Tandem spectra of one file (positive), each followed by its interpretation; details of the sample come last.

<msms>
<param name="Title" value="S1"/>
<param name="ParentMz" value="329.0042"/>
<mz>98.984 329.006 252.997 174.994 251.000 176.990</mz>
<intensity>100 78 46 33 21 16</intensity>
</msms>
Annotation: Tentative composition C9H19Cl3O4P+. The selected precursor is its M+2 isotope peak. It comes off at 3.1 min.

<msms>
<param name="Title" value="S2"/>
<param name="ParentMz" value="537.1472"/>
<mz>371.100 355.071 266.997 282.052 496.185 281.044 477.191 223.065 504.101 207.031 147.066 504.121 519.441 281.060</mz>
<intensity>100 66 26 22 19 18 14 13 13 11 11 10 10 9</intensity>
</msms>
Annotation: Reads as siloxane background ion. A better scan would help confirm this. It comes off at 3.0 min.

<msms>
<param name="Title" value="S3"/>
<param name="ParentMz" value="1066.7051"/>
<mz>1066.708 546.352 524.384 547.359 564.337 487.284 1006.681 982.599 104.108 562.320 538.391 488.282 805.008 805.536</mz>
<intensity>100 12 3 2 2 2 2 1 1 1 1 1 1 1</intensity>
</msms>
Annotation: Losses from the precursor: C2H4O2 to 1006.681. By mass alone: 104.108 C5H14NO+. It comes off at 2.5 min.

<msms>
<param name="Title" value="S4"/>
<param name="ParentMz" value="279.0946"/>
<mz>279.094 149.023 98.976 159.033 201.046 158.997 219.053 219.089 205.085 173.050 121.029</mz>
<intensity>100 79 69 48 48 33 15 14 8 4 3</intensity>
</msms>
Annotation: The ion is C18H16OP+. Much of the strong signal is not assigned to this ion. It comes off at 2.8 min.

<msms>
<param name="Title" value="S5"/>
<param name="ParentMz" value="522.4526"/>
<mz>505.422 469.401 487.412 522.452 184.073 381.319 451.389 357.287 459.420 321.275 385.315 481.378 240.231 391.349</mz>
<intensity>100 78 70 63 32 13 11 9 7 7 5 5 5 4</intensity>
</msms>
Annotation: Ranked ion formulas (unconfirmed): C32H60NO4+ (score 0.75, explains 66%). Under C32H60NO4+: fragments: 505.422 C32H57O4+, 487.412 C32H55O3+, 469.401 C32H53O2+, 459.420 C31H55O2+, 240.231 C15H30NO+. It comes off at 2.9 min.

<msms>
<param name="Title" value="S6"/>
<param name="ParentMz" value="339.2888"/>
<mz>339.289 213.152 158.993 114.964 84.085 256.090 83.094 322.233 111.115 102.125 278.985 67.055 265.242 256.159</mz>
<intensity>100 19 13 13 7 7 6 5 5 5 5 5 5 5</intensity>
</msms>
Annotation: Tentative composition C21H39O3+. This ion alone may not settle the call. It comes off at 2.9 min.

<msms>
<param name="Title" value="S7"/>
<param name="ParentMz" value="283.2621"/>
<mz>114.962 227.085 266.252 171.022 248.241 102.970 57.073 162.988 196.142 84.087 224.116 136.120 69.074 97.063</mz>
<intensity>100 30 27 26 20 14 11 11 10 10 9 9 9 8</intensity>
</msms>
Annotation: Tentative composition C18H35O2+. A better scan would help confirm this. It comes off at 2.9 min.

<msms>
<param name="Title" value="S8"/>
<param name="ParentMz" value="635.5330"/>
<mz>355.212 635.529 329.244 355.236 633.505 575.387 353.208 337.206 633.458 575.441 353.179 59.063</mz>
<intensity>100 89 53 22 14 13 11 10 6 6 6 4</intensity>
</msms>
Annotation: Tentative composition C38H71N2O5+. This ion alone may not settle the call. It comes off at 3.1 min.

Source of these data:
Species named by the depositors: Homo sapiens
Dataset: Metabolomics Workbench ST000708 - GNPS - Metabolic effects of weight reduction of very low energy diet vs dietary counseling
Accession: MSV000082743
